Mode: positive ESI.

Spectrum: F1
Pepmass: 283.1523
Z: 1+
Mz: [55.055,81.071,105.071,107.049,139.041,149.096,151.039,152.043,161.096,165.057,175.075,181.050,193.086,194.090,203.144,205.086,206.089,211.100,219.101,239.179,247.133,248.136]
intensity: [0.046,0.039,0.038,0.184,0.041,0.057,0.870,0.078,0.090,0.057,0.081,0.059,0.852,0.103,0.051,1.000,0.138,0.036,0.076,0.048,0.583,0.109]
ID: Precursor loses 2 H2O to 247.133. Ion C15H23O5+, likely [M+H]+ of C15H22O5; structure open. (p = 0.87). RT 3.4 min.

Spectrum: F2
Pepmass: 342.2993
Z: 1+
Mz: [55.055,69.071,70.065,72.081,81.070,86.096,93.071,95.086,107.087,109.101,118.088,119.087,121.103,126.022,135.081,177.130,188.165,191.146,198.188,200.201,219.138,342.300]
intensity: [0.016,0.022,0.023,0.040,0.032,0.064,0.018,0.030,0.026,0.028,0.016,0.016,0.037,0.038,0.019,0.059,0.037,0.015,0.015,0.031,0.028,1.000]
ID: Ion formula probably C20H40NO3+. (p = 0.73). RT 3.3 min.

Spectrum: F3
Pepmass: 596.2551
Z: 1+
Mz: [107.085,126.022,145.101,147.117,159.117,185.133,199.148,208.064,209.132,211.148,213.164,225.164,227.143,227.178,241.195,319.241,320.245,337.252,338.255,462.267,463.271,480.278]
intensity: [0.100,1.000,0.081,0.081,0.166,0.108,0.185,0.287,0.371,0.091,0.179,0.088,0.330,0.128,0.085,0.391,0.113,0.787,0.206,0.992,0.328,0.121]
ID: [M+H]+ of C26H45NO10S2; a weak lead is 3-Sulfocholyltaurine, CC(CCC(=O)NCCS(=O)(=O)O)C1CCC2C3C(O)CC4CC(OS(=O)(=O)O)CCC4(C)C3CC(O)C12C or something close to it. Class: Steroids and steroid derivatives. (p = 0.52). RT 3.4 min.
Possible structures for C26H45NO10S2 [M+H]+ (probability): 40% 3-Sulfocholyltaurine, CC(CCC(=O)NCCS(=O)(=O)O)C1CCC2C3C(O)CC4CC(OS(=O)(=O)O)CCC4(C)C3CC(O)C12C; 13% CC(CCC(=O)NCCS(=O)(=O)O)C1CCC2C3C(OS(=O)(=O)O)CC4CC(O)CCC4(C)C3CC(O)C12C; 6% CC(CCC(=O)NCCS(=O)(=O)O)C1CCC2C3C(OS(=O)(=O)O)C(O)C4CC(O)CCC4(C)C3CCC12C; 41% not listed

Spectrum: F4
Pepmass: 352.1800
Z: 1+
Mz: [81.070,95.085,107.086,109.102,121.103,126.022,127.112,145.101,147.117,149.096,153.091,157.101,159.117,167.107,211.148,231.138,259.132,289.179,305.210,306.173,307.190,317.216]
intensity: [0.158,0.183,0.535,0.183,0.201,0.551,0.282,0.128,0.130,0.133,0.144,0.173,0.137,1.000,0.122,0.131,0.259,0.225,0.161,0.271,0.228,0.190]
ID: Ion C15H30NO6S+, likely [M+H]+ of C15H29NO6S; structure open. (p = 0.80). RT 3.3 min.
Possible structures for C15H29NO6S [M+H]+ (probability): 16% O=C(O)CCCCCCCCCCCC(=O)NCCS(=O)(=O)O (in silico); 84% not listed

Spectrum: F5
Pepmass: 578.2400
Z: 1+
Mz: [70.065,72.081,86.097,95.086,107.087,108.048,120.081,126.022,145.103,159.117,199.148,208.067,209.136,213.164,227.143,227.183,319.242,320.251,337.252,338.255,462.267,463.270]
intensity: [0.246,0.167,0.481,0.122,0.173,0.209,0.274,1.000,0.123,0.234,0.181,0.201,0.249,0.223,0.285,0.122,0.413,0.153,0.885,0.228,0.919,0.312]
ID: Main product ions: 462.267 C22H40NO9+, 337.252 C24H33O+, 126.022 C2H8NO3S+. [M+H-H2O]+ of C26H45NO10S2; a weak lead is 3-Sulfocholyltaurine, CC(CCC(=O)NCCS(=O)(=O)O)C1CCC2C3C(O)CC4CC(OS(=O)(=O)O)CCC4(C)C3CC(O)C12C or something close to it. Class: Steroids and steroid derivatives. (p = 0.52). RT 3.3 min.
Possible structures (probability): 20% 3-Sulfocholyltaurine, CC(CCC(=O)NCCS(=O)(=O)O)C1CCC2C3C(O)CC4CC(OS(=O)(=O)O)CCC4(C)C3CC(O)C12C as [M+H-H2O]+; 7% CC(CCC(=O)NCCS(=O)(=O)O)C1CCC2C3C(OS(=O)(=O)O)CC4CC(O)CCC4(C)C3CC(O)C12C as [M+H-H2O]+; 6% CC(CCC(=O)NCCS(=O)(=O)O)C1CCC2C3C(O)C=C4CC(OS(=O)(=O)O)CCC4(C)C3CCC12C as [M+H]+; 67% not listed

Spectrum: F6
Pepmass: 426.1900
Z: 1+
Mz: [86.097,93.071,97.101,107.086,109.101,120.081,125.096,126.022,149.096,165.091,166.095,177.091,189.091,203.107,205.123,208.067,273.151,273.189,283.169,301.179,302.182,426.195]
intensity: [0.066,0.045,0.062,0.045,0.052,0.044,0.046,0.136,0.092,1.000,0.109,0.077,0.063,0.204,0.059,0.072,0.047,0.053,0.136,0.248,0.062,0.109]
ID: Fragments with one fitting formula: 109.101 C8H13+, 97.101 C7H13+, 86.097 C5H12N+. No formula scored well. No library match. RT 3.4 min.

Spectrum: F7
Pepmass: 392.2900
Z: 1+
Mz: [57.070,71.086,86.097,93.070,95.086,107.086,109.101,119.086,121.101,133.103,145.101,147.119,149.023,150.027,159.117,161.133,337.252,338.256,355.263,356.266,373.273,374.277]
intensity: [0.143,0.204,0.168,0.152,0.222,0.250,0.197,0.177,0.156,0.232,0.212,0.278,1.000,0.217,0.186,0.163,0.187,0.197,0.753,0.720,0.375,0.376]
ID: Fragments with one fitting formula: 145.101 C11H13+, 107.086 C8H11+, 95.086 C7H11+. No formula scored well. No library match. RT 3.4 min.

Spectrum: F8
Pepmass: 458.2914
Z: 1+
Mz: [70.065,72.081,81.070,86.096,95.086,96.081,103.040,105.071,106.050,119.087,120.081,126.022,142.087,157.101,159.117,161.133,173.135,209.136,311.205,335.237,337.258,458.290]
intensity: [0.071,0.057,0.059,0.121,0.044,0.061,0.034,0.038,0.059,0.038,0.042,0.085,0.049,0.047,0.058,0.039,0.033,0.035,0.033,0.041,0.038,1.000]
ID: Ion formula probably C27H40NO5+. This scan alone may not settle the call. (p = 0.85). RT 3.4 min.

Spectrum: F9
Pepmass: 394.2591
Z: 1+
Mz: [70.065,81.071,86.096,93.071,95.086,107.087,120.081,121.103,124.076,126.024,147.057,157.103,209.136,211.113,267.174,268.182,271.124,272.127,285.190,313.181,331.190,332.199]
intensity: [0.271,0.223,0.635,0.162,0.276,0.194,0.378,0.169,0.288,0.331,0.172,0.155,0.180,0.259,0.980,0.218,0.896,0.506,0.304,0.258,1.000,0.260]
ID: Ion formula probably C22H36NO5+. This scan alone may not settle the call. (p = 0.86). RT 3.3 min.

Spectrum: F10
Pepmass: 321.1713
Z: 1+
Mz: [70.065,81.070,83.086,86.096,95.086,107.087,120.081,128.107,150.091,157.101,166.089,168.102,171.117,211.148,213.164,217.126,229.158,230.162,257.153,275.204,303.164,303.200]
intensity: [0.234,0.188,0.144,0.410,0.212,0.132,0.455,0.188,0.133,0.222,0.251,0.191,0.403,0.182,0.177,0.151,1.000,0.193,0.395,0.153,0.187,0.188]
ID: Fragments with one fitting formula: 171.117 C13H15+, 120.081 C8H10N+, 86.096 C5H12N+. Often a marker: 120.081 (phenylalanine immonium), 86.096 (leucine or isoleucine immonium); isomers are possible. Formula candidates: C17H26N2O2P+, score 0.23. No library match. RT 3.3 min.

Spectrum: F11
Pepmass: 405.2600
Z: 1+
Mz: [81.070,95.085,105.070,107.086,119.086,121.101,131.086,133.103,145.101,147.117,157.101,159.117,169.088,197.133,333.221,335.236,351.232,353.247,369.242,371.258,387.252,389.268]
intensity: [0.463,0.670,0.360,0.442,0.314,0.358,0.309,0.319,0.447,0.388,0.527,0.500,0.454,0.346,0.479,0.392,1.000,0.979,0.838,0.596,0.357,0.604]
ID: Fragments with one fitting formula: 159.117 C12H15+, 157.101 C12H13+, 95.085 C7H11+. No formula scored well. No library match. RT 3.3 min.

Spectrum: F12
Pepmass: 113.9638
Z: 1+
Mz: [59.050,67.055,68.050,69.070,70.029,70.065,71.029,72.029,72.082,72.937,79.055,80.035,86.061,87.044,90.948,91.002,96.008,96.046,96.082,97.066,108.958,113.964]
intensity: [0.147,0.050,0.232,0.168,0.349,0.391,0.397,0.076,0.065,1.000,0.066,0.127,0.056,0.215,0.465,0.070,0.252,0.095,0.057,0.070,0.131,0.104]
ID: Reads as iron adduct ion (FeC2H4NO+). (p = 0.97). RT 3.3 min.

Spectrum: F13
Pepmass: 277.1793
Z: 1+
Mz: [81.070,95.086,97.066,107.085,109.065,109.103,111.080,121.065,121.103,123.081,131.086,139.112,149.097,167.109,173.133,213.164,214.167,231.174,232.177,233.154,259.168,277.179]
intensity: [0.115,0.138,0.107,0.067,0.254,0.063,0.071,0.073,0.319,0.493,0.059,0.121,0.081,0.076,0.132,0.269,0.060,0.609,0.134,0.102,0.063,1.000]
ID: Precursor loses H2O to 259.168, CH2O2 to 231.174, CH2O2 + H2O to 213.164. Tentatively 13-Keto-8(14)-Podocarpen-18-oic acid, CC1(C(=O)O)CCCC2(C)C3CCC(=O)C=C3CCC12 (C17H24O3, [M+H]+). (p = 0.61). RT 3.3 min.
Possible structures for C17H24O3 [M+H]+ (probability): 61% 13-Keto-8(14)-Podocarpen-18-oic acid, CC1(C(=O)O)CCCC2(C)C3CCC(=O)C=C3CCC12; 4% CC1(C(=O)O)CCC2C(CCC3=CC(=O)CCC32C)C1; 3% CC(C)=C1CC(C)(C(=O)O)C23CCCC12CC(=O)CC3; 32% not listed

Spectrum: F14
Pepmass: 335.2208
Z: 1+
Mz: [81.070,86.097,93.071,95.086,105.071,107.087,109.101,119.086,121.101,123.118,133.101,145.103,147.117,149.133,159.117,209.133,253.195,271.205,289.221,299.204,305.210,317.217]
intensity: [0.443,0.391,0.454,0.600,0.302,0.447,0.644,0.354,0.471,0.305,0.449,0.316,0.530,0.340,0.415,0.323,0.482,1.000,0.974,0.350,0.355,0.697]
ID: Precursor loses CH2O to 305.210, CH2O2 + H2O to 271.205. Fragments with one fitting formula: 147.117 C11H15+, 109.101 C8H13+, 95.086 C7H11+. No formula scored well. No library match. RT 3.4 min.

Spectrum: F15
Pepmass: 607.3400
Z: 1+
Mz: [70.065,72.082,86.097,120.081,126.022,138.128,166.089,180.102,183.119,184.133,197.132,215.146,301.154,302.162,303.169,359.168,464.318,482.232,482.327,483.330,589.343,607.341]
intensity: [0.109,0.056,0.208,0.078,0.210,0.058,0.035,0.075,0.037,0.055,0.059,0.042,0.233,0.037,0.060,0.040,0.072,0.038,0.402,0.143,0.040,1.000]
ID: Fragments with one fitting formula: 120.081 C8H10N+, 86.097 C5H12N+, 70.065 C4H8N+. Often a marker: 120.081 (phenylalanine immonium), 86.097 (leucine or isoleucine immonium), 70.065 (proline immonium); isomers are possible. No formula scored well. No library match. RT 3.3 min.

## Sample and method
Organism: Mus musculus
Instrument: Q Exactive
Material: feces
Time: age 12.5 weeks
Medium: high-fat diet
Genotype: Ldlr knockout
Treatment: air (control)
Health: healthy
Method: RPLC positive mode Q Exactive
Project: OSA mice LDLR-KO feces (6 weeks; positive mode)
